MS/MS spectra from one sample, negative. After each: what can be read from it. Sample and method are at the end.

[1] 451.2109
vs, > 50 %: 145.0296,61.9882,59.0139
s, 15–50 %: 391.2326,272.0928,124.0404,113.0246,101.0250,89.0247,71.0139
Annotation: Fragments with one fitting formula: 124.0404 C6H6NO2-, 113.0246 C5H5O3-, 101.0250 C4H5O3-, 89.0247 C3H5O3-, 71.0139 C3H3O2-, 59.0139 C2H3O2-. Energy setting: 27.5.

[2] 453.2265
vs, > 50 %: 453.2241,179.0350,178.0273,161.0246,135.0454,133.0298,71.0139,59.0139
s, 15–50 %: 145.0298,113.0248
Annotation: Fragments with one fitting formula: 113.0248 C5H5O3-, 71.0139 C3H3O2-, 59.0139 C2H3O2-. Energy setting: 27.5.

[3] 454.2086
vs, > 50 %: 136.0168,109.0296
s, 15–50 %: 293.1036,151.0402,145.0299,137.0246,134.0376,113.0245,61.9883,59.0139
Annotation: Tentative formulas, best first: C22H32NO9- 0.87. If C22H32NO9-: fragments: 293.1036 C15H17O6-, 151.0402 C8H7O3-, 145.0299 C9H5O2-, 137.0246 C7H5O3-, 113.0245 C5H5O3-, 109.0296 C6H5O2-, 59.0139 C2H3O2-. Energy setting: 27.5.

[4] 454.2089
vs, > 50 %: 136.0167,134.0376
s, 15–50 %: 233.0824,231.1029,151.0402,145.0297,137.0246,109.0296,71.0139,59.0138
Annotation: Tentative formulas, best first: C22H32NO9- 0.84. If right, neutral C22H33NO9, [M-H]-. If C22H32NO9-: main product ions: 233.0824 C13H13O4-, 231.1029 C14H15O3-, 151.0402 C8H7O3-, 145.0297 C9H5O2-, 137.0246 C7H5O3-, 109.0296 C6H5O2-, 71.0139 C3H3O2-, 59.0138 C2H3O2-. Energy setting: 27.5.

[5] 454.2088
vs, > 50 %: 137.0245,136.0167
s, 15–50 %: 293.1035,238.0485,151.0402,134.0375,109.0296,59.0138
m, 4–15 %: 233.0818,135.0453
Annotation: Tentative formulas, best first: C22H32NO9- 0.84. If right, neutral C22H33NO9, [M-H]-. If C22H32NO9-: assigned ions: 293.1035 C15H17O6-, 233.0818 C13H13O4-, 151.0402 C8H7O3-, 137.0245 C7H5O3-, 135.0453 C8H7O2-, 109.0296 C6H5O2-, 59.0138 C2H3O2-. Energy setting: 27.5.

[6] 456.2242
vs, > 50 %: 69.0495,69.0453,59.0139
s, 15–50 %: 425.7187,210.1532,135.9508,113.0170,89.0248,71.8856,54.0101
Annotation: Fragments with one fitting formula: 89.0248 C3H5O3-, 59.0139 C2H3O2-. Energy setting: 27.5.

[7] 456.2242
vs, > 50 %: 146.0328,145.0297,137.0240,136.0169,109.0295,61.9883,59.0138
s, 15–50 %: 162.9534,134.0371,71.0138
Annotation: Tentative composition C22H34NO9-. Energy setting: 27.5.
Assigned peaks: 145.0297 C9H5O2-; 137.0240 C7H5O3-; 136.0169 C7H4O3-•; 134.0371 C8H6O2-•; 109.0295 C6H5O2-; 71.0138 C3H3O2-; 59.0138 C2H3O2-

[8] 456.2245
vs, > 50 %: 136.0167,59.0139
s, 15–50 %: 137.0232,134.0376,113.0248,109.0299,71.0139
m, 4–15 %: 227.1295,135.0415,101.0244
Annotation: Fragments with one fitting formula: 113.0248 C5H5O3-, 109.0299 C6H5O2-, 101.0244 C4H5O3-, 71.0139 C3H3O2-, 59.0139 C2H3O2-. Energy setting: 27.5.

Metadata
Species named by the depositors: Lygodium japonicum
Mass spectrometer: Q Exactive
Title: Reference metabolome of Lygodium japonicum, several tissues, redundant spectra removed
